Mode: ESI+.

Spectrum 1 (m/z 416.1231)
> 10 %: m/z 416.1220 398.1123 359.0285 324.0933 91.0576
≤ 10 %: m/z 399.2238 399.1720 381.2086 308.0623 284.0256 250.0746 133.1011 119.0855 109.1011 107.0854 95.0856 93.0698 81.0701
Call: Precursor loses H2O to 398.1123. By mass alone: 119.0855 C9H11+, 109.1011 C8H13+, 107.0854 C8H11+, 95.0856 C7H11+, 93.0698 C7H9+, 81.0701 C6H9+. No confident formula. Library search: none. Observed at 558 s.

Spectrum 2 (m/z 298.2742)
> 10 %: m/z 298.2761 [precursor] 284.0307 282.0510 281.2473 [C18H33O2+ loss of NH3] 267.9992 263.2368 [C18H31O+ loss of H2O + NH3] 245.2262 [C18H29+ loss of 2 H2O + NH3] 141.1272 [C9H17O+] 123.1167 [C9H15+] 111.1168 [C8H15+] 109.1011 [C8H13+] 107.0855 [C8H11+] 97.1012 [C7H13+] 95.0855 [C7H11+] 91.0577 83.0856 [C6H11+] 81.0700 [C6H9+]
≤ 10 %: m/z 133.1010
Call: Ion formula probably C18H36NO2+. Observed at 630 s.

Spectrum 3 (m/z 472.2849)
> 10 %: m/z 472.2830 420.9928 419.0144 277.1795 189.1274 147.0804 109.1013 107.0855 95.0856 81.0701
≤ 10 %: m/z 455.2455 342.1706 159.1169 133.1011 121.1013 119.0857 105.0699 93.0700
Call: Tentative formulas, best first: C31H38NO3+ (score 0.61, explains 84%). The first would be C31H37NO3 as [M+H]+. Assuming C31H38NO3+: assigned ions: 277.1795 C17H25O3+, 189.1274 C13H17O+, 159.1169 C12H15+, 147.0804 C10H11O+, 119.0857 C9H11+, 109.1013 C8H13+, 107.0855 C8H11+, 105.0699 C8H9+, 95.0856 C7H11+, 93.0700 C7H9+, 81.0701 C6H9+. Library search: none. Observed at 572 s.

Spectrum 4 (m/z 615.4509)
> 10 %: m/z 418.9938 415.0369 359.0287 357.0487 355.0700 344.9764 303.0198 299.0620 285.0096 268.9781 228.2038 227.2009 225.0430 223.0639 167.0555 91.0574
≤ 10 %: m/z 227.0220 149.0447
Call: Ion formula probably C30H64NO11+. What was isolated is the M+1 isotope of that ion. Observed at 636 s.

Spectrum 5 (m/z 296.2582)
> 10 %: m/z 296.2588 [precursor] 279.2316 [C18H31O2+ loss of NH3] 261.2212 [C18H29O+ loss of H2O + NH3] 243.2107 [C18H27+ loss of 2 H2O + NH3] 233.2263 [C17H29+ loss of CH5NO2] 223.1231 222.1206 205.1125 167.1430 [C11H19O+] 149.1324 [C11H17+] 135.1167 [C10H15+] 121.1011 109.1012 [C8H13+] 107.0855 [C8H11+] 95.0855 [C7H11+] 93.0699 [C7H9+] 83.0856 [C6H11+] 81.0700 [C6H9+]
Call: Ion formula C18H34NO2+; adduct and structure open. Observed at 624 s.

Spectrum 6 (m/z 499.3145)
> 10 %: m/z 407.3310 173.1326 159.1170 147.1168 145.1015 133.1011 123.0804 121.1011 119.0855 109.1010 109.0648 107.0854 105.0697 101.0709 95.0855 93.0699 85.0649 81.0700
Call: Tentative formulas, best first: C22H48N2O8P+ (score 0.54, explains 96%). The first would be C22H47N2O8P as [M+H]+. Assuming C22H48N2O8P+: assigned ions: 173.1326 C13H17+, 159.1170 C12H15+, 147.1168 C11H15+, 145.1015 C11H13+, 119.0855 C9H11+, 109.1010 C8H13+, 109.0648 C7H9O+, 107.0854 C8H11+, 105.0697 C8H9+, 101.0709 C4H9N2O+, 95.0855 C7H11+, 93.0699 C7H9+, 85.0649 C5H9O+, 81.0700 C6H9+. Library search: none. Observed at 628 s.

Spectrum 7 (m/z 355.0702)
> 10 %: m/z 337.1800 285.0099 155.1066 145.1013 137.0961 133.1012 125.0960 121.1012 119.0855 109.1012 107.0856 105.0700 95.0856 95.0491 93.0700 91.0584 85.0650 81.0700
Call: By mass alone: 155.1066 C9H15O2+, 145.1013 C11H13+, 137.0961 C9H13O+, 125.0960 C8H13O+, 119.0855 C9H11+, 109.1012 C8H13+, 107.0856 C8H11+, 105.0700 C8H9+, 95.0856 C7H11+, 95.0491 C6H7O+, 93.0700 C7H9+, 85.0650 C5H9O+, 81.0700 C6H9+. No confident formula. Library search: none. Observed at 577 s.

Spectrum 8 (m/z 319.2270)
> 10 %: m/z 319.2269 [precursor] 301.2162 [C20H29O2+ loss of H2O] 287.1642 283.2051 [C20H27O+ loss of 2 H2O] 215.1431 [C15H19O+] 191.1429 [C13H19O+] 165.0547 [C9H9O3+] 163.1117 [C11H15O+] 159.1167 [C12H15+] 145.1012 [C11H13+] 133.1012 121.1012 119.0855 [C9H11+] 109.1012 [C8H13+] 107.0856 [C8H11+] 95.0855 [C7H11+] 93.0699 [C7H9+] 81.0700 [C6H9+]
Call: Ion formula C20H31O3+; adduct and structure open. Observed at 596 s.

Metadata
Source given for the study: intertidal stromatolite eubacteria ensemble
Acquired on: Q Exactive
Study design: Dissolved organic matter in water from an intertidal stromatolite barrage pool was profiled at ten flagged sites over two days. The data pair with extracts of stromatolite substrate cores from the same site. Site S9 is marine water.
Material: pool water (dissolved organic matter)
Extract: methanol (100%)
Setting: stromatolite barrage pool
Method: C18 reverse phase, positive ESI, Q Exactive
Site: S6
Project: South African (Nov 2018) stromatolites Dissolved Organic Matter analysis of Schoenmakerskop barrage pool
